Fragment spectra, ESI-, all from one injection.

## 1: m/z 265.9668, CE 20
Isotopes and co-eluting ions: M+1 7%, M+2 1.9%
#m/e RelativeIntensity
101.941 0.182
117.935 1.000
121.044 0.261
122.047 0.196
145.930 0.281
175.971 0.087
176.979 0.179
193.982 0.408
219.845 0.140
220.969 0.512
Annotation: Reads as inorganic or metal-containing ion. Confidence 0.80. Retention time: 2.2 min.

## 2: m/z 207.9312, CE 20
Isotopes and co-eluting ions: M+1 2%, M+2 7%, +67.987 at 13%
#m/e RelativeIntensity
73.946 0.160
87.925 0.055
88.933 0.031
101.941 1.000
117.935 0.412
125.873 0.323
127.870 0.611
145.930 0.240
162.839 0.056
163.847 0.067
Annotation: Reads as inorganic or metal-containing ion. Confidence 0.80. Retention time: 2.0 min.

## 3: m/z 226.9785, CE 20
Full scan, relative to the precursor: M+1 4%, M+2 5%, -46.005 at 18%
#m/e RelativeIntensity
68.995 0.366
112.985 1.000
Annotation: Tentative composition C4HF6O4-. Confidence 0.51. Retention time: 2.0 min.
Peak formulas, by exact mass: 68.995: CF3-; 112.985: C2F3O2-

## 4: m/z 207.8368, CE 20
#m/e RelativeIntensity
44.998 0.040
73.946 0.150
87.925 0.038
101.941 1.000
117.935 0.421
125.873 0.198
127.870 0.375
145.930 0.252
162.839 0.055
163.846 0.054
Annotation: Reads as inorganic or metal-containing ion. Confidence 0.80. The spectrum may be mixed. Retention time: 2.2 min.

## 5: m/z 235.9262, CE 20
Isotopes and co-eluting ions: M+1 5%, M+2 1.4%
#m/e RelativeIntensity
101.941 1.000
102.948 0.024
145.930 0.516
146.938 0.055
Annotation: Reads as inorganic or metal-containing ion. Confidence 0.80. Retention time: 2.1 min.

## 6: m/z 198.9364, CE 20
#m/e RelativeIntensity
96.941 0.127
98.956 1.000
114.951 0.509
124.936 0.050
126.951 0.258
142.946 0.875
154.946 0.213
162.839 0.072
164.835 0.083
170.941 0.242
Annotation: Reads as inorganic or metal-containing ion. Confidence 0.80. Retention time: 2.0 min.

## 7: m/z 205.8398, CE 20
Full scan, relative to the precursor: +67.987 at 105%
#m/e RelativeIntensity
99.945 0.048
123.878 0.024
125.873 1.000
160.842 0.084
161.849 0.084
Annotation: Reads as inorganic or metal-containing ion. Confidence 0.80. Retention time: 2.1 min.

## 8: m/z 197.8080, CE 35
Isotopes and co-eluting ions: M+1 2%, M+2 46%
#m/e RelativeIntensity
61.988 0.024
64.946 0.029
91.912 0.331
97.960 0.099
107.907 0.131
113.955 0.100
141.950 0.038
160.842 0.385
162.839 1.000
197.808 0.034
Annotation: Reads as inorganic or metal-containing ion. Confidence 0.80. Retention time: 2.1 min.

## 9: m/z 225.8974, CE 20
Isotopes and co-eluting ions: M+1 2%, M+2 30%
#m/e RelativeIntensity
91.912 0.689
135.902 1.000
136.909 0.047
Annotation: Reads as inorganic or metal-containing ion. Confidence 0.80. Retention time: 2.1 min.

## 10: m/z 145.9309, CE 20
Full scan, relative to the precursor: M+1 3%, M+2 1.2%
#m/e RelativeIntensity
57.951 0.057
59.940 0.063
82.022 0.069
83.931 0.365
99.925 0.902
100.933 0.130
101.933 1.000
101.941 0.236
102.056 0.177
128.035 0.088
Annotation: Reads as inorganic or metal-containing ion. Confidence 0.80. Retention time: 2.1 min.

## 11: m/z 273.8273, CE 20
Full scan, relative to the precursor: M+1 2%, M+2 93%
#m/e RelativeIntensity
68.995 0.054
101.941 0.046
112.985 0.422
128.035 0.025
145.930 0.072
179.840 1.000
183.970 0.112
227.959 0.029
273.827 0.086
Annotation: Reads as inorganic or metal-containing ion. Confidence 0.80. Retention time: 2.0 min.

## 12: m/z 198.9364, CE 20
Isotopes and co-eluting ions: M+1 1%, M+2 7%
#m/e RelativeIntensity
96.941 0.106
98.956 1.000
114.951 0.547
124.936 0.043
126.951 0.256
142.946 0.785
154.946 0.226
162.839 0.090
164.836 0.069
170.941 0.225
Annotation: Reads as inorganic or metal-containing ion. Confidence 0.80. Retention time: 2.1 min.

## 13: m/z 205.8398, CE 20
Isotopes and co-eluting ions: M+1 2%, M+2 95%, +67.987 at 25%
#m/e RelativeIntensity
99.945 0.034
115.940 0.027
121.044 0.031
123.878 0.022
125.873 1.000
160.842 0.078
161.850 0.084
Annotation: Reads as inorganic or metal-containing ion. Confidence 0.80. Retention time: 2.1 min.

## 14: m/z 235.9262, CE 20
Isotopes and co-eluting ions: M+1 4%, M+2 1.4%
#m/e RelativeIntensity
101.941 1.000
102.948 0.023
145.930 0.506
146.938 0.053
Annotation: Reads as inorganic or metal-containing ion. Confidence 0.80. Retention time: 2.1 min.

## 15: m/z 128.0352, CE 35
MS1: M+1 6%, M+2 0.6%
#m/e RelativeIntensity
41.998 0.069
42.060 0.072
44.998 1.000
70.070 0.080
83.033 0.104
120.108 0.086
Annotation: Tentative composition C5H6NO3-. Confidence 0.85. Retention time: 2.0 min.
Peak formulas, by exact mass: 41.998: CNO- loss of C4H6O2; 44.998: CHO2- loss of C4H5NO

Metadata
Species: Homo sapiens
Instrument: Thermo Orbitrap Fusion Lumos Tribrid
Preparation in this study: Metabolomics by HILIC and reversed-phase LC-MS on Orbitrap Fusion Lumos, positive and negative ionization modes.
This injection: health: leukemia, short-term responder to CD19 CAR T therapy; treatment: rapamycin (mTOR inhibitor); material: CAR-T cells; method: reversed-phase negative mode; outcome: Short term responders
Project: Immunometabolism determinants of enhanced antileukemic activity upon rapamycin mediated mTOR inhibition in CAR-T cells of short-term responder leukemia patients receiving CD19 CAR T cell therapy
